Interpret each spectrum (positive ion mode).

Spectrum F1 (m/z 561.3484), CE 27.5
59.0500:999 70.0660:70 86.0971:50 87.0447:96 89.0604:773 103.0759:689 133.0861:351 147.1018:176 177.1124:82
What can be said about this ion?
[M+H]+ of C25H52O13; best candidate, uncertain: COCCOCCOCCOCCOCCOCCOCCOCCOCCOCCOCCOCCO.
Peaks:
59.0500: C3H7O+
87.0447: C4H7O2+
89.0604: C4H9O2+
103.0759: C5H11O2+
133.0861: C6H13O3+
147.1018: C7H15O3+
177.1124: C8H17O4+
Chance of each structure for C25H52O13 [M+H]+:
COCCOCCOCCOCCOCCOCCOCCOCCOCCOCCOCCOCCO, p=62%
other, p=38%

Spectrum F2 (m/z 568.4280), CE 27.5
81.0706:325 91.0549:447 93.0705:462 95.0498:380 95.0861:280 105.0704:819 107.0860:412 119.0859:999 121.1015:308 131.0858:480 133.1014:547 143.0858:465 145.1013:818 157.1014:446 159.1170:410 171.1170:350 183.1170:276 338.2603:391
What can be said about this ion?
Low-mass fragments fit 171.1170 C13H15+, 159.1170 C12H15+, 157.1014 C12H13+, 145.1013 C11H13+, 143.0858 C11H11+, 133.1014 C10H13+, 131.0858 C10H11+, 121.1015 C9H13+, 119.0859 C9H11+, 107.0860 C8H11+, 105.0704 C8H9+, 95.0861 C7H11+, 95.0498 C6H7O+, 93.0705 C7H9+, 91.0549 C7H7+, 81.0706 C6H9+. Candidate ion formulas, none certain: C36H59NO2P+, score 0.13.

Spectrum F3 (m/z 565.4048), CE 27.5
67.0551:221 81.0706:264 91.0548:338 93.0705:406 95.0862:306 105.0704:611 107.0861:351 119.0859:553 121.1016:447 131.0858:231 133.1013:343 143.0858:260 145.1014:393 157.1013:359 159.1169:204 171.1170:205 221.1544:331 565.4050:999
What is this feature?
[M+H]+ of C40H52O2; a weak lead is CC(C#CC1=C(C)CC(O)CC1(C)C)=CC=CC(C)=CC=CC=C(C)C=CC=C(C)C#CC1C(C)=CC(O)CC1(C)C or something close to it. Class: Prenol lipids.
Peaks:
67.0551: C5H7+
81.0706: C6H9+
91.0548: C7H7+
93.0705: C7H9+
95.0862: C7H11+
105.0704: C8H9+
107.0861: C8H11+
119.0859: C9H11+
121.1016: C9H13+
131.0858: C10H11+
133.1013: C10H13+
143.0858: C11H11+
145.1014: C11H13+
157.1013: C12H13+
159.1169: C12H15+
171.1170: C13H15+
221.1544: C14H21O2+
565.4050: precursor
Chance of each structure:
violaxanthin, CC(C=CC=C(C)C=CC12OC1(C)CC(O)CC2(C)C)=CC=CC=C(C)C=CC=C(C)C=CC12OC1(C)CC(O)CC2(C)C as [M+H-2H2O]+, p=5%
CC(C#CC1=C(C)CC(O)CC1(C)C)=CC=CC(C)=CC=CC=C(C)C=CC=C(C)C#CC1C(C)=CC(O)CC1(C)C as [M+H]+, p=5%
other, p=90%

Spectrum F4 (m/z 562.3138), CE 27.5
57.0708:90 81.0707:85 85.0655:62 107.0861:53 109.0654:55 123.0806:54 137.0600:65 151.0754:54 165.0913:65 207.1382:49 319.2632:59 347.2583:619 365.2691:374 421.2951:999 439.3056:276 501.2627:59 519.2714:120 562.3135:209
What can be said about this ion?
Mass differences fit C2H8NO4P to 421.2951. Candidate ion formulas, none certain: C27H49NO9P+, score 0.60. If right, neutral C27H48NO9P, [M+H]+. Under C27H49NO9P+: peaks explained: 501.2627 C25H42O8P+, 439.3056 C25H43O6+, 421.2951 C25H41O5+, 365.2691 C22H37O4+, 347.2583 C22H35O3+, 319.2632 C21H35O2+, 207.1382 C13H19O2+, 165.0913 C10H13O2+, 151.0754 C9H11O2+, 137.0600 C8H9O2+, 123.0806 C8H11O+, 109.0654 C7H9O+, 107.0861 C8H11+, 85.0655 C5H9O+, 81.0707 C6H9+, 57.0708 C4H9+.

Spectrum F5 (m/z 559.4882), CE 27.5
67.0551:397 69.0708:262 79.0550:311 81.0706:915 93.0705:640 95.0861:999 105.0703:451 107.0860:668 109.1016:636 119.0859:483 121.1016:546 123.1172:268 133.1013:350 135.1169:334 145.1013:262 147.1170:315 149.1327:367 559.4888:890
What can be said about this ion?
Candidate ion formulas, none certain: C40H63O+, score 0.90. If right, neutral C40H62O, [M+H]+. Under C40H63O+: peaks explained: 149.1327 C11H17+, 147.1170 C11H15+, 145.1013 C11H13+, 135.1169 C10H15+, 133.1013 C10H13+, 123.1172 C9H15+, 121.1016 C9H13+, 119.0859 C9H11+, 109.1016 C8H13+, 107.0860 C8H11+, 105.0703 C8H9+, 95.0861 C7H11+, 93.0705 C7H9+, 81.0706 C6H9+, 79.0550 C6H7+, 69.0708 C5H9+, 67.0551 C5H7+.

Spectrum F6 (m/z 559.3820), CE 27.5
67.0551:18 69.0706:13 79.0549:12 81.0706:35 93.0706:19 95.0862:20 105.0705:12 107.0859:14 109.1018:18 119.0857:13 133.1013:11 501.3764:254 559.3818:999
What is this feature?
Low-mass fragments fit 119.0857 C9H11+, 109.1018 C8H13+, 107.0859 C8H11+, 95.0862 C7H11+, 93.0706 C7H9+, 81.0706 C6H9+, 69.0706 C5H9+. Candidate ion formulas, none certain: C34H55O4S+, score 0.38; C28H56NaO9+, score 0.26.

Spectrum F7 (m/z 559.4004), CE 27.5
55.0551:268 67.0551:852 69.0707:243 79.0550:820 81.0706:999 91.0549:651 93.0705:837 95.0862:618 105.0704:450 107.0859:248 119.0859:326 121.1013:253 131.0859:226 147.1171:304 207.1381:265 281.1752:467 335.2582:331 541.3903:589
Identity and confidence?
Best ion formula, uncertain: C34H55O6+.
Peaks:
55.0551: C4H7+
67.0551: C5H7+
69.0707: C5H9+
79.0550: C6H7+
81.0706: C6H9+
91.0549: C7H7+
93.0705: C7H9+
95.0862: C7H11+
105.0704: C8H9+
107.0859: C8H11+
119.0859: C9H11+
121.1013: C9H13+
131.0859: C10H11+
147.1171: C11H15+
207.1381: C13H19O2+
281.1752: C16H25O4+
335.2582: C21H35O3+
541.3903: C34H53O5+

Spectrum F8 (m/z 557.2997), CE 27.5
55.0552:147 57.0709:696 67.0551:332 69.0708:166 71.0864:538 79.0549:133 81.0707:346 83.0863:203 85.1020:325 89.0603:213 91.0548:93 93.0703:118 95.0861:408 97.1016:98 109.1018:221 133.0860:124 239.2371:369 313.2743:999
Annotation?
Likely the lipid SQMG 16:0 (C25H48O11S, [M+H]+).
Peaks:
55.0552: C4H7+
57.0709: C4H9+
67.0551: C5H7+
69.0708: C5H9+
71.0864: C5H11+
79.0549: C6H7+
81.0707: C6H9+
83.0863: C6H11+
85.1020: C6H13+
89.0603: C4H9O2+
91.0548: C7H7+
93.0703: C7H9+
95.0861: C7H11+
97.1016: C7H13+
109.1018: C8H13+
133.0860: C6H13O3+
239.2371: C16H31O+
313.2743: C19H37O3+

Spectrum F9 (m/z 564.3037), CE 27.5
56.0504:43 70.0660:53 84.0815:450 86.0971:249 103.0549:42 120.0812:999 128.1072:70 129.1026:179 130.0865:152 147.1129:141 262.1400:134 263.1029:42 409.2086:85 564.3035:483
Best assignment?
Ion C27H42N5O8+, likely [M+H]+ of C27H41N5O8; structure open.
Peaks:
56.0504: C3H6N+
70.0660: C4H8N+
84.0815: C5H10N+
86.0971: C5H12N+
103.0549: C8H7+
120.0812: C8H10N+
128.1072: C7H14NO+
129.1026: C6H13N2O+
130.0865: C6H12NO2+
147.1129: C6H15N2O2+
262.1400: C10H20N3O5+
263.1029: C13H15N2O4+
409.2086: C19H29N4O6+
564.3035: precursor

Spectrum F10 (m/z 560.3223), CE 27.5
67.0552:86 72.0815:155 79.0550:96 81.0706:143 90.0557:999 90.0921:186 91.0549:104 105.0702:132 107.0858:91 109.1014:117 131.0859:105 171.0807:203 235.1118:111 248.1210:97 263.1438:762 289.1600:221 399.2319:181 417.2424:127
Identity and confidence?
Best ion formula, uncertain: C31H46NO8+.
Peaks:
67.0552: C5H7+
72.0815: C4H10N+
79.0550: C6H7+
81.0706: C6H9+
90.0557: C3H8NO2+
90.0921: C4H12NO+
91.0549: C7H7+
105.0702: C8H9+
107.0858: C8H11+
109.1014: C8H13+
131.0859: C10H11+
171.0807: C12H11O+
235.1118: C17H15O+
263.1438: C19H19O+
289.1600: C21H21O+
399.2319: C28H31O2+
417.2424: C28H33O3+

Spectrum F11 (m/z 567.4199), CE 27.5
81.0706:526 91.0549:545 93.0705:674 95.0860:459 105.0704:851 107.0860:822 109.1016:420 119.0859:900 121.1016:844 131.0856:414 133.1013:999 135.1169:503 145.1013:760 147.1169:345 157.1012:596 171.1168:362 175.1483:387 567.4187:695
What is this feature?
Low-mass fragments fit 171.1168 C13H15+, 157.1012 C12H13+, 147.1169 C11H15+, 145.1013 C11H13+, 135.1169 C10H15+, 133.1013 C10H13+, 131.0856 C10H11+, 121.1016 C9H13+, 119.0859 C9H11+, 109.1016 C8H13+, 107.0860 C8H11+, 105.0704 C8H9+, 95.0860 C7H11+, 93.0705 C7H9+, 91.0549 C7H7+, 81.0706 C6H9+.

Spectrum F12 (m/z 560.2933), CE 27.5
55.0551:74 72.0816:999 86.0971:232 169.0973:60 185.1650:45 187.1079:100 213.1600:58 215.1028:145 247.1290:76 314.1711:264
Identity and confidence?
Best ion formula, uncertain: C24H42N5O10+. This spectrum alone may not be enough to confirm it.
Peaks:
55.0551: C4H7+
72.0816: C4H10N+
86.0971: C5H12N+
169.0973: C8H13N2O2+
185.1650: C10H21N2O+
187.1079: C8H15N2O3+
213.1600: C11H21N2O2+
215.1028: C9H15N2O4+
247.1290: C10H19N2O5+
314.1711: C14H24N3O5+

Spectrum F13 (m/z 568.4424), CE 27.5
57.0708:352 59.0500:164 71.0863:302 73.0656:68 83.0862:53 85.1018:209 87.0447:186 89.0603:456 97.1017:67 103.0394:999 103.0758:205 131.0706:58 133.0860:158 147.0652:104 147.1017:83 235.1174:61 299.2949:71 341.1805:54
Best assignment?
[M+NH4]+ of C29H58O9; a weak lead is CCCCCCCCCCCCCCCOCCOCCOCCOCCOCCOCCOCC(=O)O or something close to it. Class: Carboxylic acids and derivatives.
Peaks:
57.0708: C4H9+
59.0500: C3H7O+
71.0863: C5H11+
73.0656: C4H9O+
83.0862: C6H11+
85.1018: C6H13+
87.0447: C4H7O2+
89.0603: C4H9O2+
97.1017: C7H13+
103.0394: C4H7O3+
103.0758: C5H11O2+
131.0706: C6H11O3+
133.0860: C6H13O3+
147.0652: C6H11O4+
147.1017: C7H15O3+
235.1174: C10H19O6+
299.2949: C19H39O2+
341.1805: C14H29O9+
Chance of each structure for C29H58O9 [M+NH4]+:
CCCCCCCCCCCCCCCOCCOCCOCCOCCOCCOCCOCC(=O)O, p=52%
other, p=48%

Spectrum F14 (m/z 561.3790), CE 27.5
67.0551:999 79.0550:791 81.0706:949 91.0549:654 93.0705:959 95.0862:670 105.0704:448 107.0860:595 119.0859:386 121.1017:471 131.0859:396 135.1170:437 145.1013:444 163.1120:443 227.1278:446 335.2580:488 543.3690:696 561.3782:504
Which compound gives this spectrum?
Ion C33H53O7+, likely [M+H]+ of C33H52O7; structure open.
Peaks:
67.0551: C5H7+
79.0550: C6H7+
81.0706: C6H9+
91.0549: C7H7+
93.0705: C7H9+
95.0862: C7H11+
105.0704: C8H9+
107.0860: C8H11+
119.0859: C9H11+
121.1017: C9H13+
131.0859: C10H11+
135.1170: C10H15+
145.1013: C11H13+
163.1120: C11H15O+
227.1278: C12H19O4+
335.2580: C21H35O3+
543.3690: C33H51O6+
561.3782: precursor

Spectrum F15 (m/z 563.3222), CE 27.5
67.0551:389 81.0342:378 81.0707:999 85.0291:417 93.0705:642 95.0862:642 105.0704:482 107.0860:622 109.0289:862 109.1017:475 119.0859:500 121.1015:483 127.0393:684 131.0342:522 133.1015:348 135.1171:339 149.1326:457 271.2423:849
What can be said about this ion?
Best ion formula, uncertain: C31H47O9+.
Peaks:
67.0551: C5H7+
81.0342: C5H5O+
81.0707: C6H9+
85.0291: C4H5O2+
93.0705: C7H9+
95.0862: C7H11+
105.0704: C8H9+
107.0860: C8H11+
109.0289: C6H5O2+
109.1017: C8H13+
119.0859: C9H11+
121.1015: C9H13+
127.0393: C6H7O3+
131.0342: C5H7O4+
133.1015: C10H13+
135.1171: C10H15+
149.1326: C11H17+
271.2423: C20H31+

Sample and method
Species named by the depositors: Lycium chinense
Acquired on: Q Exactive
Title: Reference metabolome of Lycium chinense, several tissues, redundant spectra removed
